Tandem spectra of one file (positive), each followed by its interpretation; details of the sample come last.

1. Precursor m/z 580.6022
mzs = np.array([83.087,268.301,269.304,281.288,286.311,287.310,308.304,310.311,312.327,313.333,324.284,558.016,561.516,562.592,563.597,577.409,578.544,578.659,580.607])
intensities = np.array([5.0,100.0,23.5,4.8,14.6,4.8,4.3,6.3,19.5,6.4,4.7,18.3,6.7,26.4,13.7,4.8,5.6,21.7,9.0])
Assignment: Neutral losses: H2O to 562.592. Tentative formulas, best first: C38H78NO2+ (44% of fragment height). The first would be C38H77NO2 as [M+H]+. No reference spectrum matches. Elutes at 9.5 min.

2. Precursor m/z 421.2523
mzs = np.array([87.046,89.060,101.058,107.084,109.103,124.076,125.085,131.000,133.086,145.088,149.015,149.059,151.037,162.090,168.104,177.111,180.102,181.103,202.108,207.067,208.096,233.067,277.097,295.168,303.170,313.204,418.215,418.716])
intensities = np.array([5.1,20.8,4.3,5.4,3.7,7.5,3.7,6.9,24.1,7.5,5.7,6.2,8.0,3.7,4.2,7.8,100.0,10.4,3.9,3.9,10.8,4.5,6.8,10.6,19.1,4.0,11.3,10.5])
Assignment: Low-mass fragments fit 133.086 C6H13O3+, 124.076 C7H10NO+, 89.060 C4H9O2+. No formula scored well. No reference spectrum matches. Elutes at 2.7 min.

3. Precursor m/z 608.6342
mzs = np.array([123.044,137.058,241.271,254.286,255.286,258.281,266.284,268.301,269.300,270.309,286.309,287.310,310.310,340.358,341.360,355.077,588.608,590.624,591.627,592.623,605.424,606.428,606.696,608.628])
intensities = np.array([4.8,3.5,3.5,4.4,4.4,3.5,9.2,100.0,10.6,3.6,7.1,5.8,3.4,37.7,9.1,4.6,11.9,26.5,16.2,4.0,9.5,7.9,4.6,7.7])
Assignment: Neutral losses: H2O to 590.624. Ion C40H82NO2+, likely [M+H]+ of C40H81NO2; structure open. A better scan would help confirm this. Elutes at 9.9 min.
Possible structures for C40H81NO2 [M+H]+ (probability): 0.20 N-[(2S,3R)-3-hydroxyoctadecan-2-yl]docosanamide, CCCCCCCCCCCCCCCCCCCCCC(=O)NC(C)C(O)CCCCCCCCCCCCCCC; 0.03 CCCCCCCCCCCCCCCCCCCCCC(=O)NC(CO)CCCCCCCCCCCCCCCC (in silico); 0.77 not listed

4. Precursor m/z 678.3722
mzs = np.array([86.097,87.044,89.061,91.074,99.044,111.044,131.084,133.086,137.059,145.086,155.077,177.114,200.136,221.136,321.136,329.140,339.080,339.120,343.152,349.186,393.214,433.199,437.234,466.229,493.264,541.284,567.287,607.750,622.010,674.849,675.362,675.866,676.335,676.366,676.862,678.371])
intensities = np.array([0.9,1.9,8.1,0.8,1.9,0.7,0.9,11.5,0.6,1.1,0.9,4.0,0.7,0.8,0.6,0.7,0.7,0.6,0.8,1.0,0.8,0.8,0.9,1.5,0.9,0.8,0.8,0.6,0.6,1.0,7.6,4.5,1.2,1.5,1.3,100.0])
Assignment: Low-mass fragments fit 111.044 C6H7O2+, 99.044 C5H7O2+, 87.044 C4H7O2+, 86.097 C5H12N+. No formula scored well. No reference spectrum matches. Elutes at 2.8 min.

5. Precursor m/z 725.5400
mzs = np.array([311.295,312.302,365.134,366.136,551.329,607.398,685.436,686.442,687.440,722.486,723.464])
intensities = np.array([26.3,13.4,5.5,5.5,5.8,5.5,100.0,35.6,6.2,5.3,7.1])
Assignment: Ion formula probably C38H77O12+. Another ion of the same compound would help confirm this. Some main peaks are unassigned, so the spectrum may be mixed. Elutes at 7.6 min.

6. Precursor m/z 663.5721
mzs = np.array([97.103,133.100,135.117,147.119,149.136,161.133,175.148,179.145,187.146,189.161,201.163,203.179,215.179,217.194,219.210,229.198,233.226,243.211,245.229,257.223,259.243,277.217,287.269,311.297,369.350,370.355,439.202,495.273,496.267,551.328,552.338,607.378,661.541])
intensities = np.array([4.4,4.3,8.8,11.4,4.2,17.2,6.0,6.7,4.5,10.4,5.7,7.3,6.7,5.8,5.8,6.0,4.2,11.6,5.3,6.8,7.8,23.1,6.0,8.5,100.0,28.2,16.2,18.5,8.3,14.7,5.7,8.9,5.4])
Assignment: Peaks explained: 277.217 C18H29O2+, 243.211 C18H27+, 161.133 C12H17+. Ion formula probably C45H75O3+. Elutes at 9.7 min.

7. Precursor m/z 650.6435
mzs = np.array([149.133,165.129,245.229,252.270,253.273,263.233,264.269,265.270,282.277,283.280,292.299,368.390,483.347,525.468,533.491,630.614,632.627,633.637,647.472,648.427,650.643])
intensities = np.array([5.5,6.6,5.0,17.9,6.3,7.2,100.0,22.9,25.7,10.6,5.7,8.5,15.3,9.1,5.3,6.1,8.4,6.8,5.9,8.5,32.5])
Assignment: Ion formula probably C42H84NO3+. A better scan would help confirm this. Elutes at 8.9 min.

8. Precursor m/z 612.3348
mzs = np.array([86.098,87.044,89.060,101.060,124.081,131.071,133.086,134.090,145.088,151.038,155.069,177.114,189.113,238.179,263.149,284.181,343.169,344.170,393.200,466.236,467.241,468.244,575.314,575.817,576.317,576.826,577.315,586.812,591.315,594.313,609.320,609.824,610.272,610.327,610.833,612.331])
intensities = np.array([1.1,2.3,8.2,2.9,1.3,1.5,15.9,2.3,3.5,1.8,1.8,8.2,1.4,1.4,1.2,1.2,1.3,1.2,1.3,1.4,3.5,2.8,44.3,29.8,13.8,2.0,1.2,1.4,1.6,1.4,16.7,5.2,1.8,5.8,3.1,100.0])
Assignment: Low-mass fragments fit 133.086 C6H13O3+, 101.060 C5H9O2+, 89.060 C4H9O2+, 87.044 C4H7O2+. No formula scored well. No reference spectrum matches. Elutes at 2.8 min.

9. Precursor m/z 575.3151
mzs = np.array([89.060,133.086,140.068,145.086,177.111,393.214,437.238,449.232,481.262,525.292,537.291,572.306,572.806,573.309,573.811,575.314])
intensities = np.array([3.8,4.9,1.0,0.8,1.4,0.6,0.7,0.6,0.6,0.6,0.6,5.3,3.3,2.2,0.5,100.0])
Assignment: Low-mass fragments fit 133.086 C6H13O3+, 89.060 C4H9O2+. No formula scored well. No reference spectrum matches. Elutes at 2.8 min.

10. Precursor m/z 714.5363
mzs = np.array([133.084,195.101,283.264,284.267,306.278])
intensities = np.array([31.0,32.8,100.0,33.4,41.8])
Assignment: [M+NH4]+ of C36H72O12; a weak lead is CCCCCCCCCCCCCCCC(=O)OCCOCCOCCOCCOCCOCCOCCOCCOCCOCCO or something close to it. A better scan would help confirm this. Elutes at 6.9 min.
Possible structures for C36H72O12 [M+NH4]+ (probability): 0.67 CCCCCCCCCCCCCCCC(=O)OCCOCCOCCOCCOCCOCCOCCOCCOCCOCCO; 0.33 not listed

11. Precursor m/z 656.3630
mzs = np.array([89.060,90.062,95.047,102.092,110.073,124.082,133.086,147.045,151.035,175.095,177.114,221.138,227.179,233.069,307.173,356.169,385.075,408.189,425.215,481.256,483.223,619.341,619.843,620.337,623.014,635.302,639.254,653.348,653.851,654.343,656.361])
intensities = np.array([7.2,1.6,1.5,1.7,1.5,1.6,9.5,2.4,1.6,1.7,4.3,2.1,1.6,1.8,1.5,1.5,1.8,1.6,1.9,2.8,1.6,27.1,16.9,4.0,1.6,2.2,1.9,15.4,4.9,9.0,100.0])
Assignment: Low-mass fragments fit 102.092 C5H12NO+, 89.060 C4H9O2+. No formula scored well. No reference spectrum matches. Elutes at 2.8 min.

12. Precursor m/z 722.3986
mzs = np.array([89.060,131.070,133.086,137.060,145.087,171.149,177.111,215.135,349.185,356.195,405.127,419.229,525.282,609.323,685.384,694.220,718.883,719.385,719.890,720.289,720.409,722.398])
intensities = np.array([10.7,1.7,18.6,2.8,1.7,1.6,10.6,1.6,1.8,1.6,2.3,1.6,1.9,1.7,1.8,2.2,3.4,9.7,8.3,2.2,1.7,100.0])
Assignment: Low-mass fragments fit 137.060 C8H9O2+, 133.086 C6H13O3+, 89.060 C4H9O2+. No formula scored well. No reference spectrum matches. Elutes at 2.8 min.

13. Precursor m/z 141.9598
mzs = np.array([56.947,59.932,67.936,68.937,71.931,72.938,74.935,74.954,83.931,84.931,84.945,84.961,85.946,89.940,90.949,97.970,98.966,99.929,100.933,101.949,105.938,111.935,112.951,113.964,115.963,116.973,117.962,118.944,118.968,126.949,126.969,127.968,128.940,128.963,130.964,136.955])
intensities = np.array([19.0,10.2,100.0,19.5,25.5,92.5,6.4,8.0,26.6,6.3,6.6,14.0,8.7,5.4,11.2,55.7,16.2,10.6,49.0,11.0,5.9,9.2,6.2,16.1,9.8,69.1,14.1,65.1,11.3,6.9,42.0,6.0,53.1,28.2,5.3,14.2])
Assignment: Reads as inorganic or metal-containing ion. Elutes at 10.0 min.

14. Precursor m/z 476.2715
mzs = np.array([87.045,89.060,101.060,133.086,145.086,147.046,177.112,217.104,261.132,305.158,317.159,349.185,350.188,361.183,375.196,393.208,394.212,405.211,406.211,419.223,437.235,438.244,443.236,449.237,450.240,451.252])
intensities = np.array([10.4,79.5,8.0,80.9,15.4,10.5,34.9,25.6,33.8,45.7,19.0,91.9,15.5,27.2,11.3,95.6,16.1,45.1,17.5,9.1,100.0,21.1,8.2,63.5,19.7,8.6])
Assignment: Ion formula probably C20H38N5O8+. This spectrum alone may not be enough to confirm it. Elutes at 2.7 min.

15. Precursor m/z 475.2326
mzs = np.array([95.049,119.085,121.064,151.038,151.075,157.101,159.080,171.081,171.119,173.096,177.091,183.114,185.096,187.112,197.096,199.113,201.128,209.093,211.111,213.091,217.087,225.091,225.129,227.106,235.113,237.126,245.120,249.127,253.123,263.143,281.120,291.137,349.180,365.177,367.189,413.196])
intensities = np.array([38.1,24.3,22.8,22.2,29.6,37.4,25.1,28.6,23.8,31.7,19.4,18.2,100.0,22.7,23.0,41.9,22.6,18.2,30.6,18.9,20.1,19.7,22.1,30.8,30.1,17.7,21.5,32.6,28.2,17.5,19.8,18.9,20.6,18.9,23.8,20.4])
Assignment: Ion formula probably C26H35O8+. Elutes at 3.1 min.

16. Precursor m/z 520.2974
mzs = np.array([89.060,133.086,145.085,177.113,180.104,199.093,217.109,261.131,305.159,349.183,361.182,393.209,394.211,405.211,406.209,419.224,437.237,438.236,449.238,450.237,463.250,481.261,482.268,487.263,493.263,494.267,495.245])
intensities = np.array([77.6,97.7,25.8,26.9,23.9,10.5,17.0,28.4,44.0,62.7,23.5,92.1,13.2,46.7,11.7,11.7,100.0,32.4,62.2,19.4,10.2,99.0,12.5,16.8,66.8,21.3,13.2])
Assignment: Low-mass fragments fit 133.086 C6H13O3+, 89.060 C4H9O2+. No formula scored well. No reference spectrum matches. Elutes at 2.7 min.

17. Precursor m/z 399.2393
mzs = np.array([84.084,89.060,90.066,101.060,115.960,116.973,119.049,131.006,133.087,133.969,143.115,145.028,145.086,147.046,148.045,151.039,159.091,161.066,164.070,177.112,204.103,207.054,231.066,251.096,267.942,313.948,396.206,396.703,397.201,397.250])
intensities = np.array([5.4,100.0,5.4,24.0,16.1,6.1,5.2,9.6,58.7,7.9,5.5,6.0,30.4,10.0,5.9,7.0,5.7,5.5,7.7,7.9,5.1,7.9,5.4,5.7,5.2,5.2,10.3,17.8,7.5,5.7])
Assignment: Low-mass fragments fit 159.091 C10H11N2+, 145.086 C7H13O3+, 133.087 C6H13O3+, 101.060 C5H9O2+, 89.060 C4H9O2+. Tentative formulas, best first: C21H35O7+ (48% of fragment height). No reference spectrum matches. Elutes at 2.7 min.
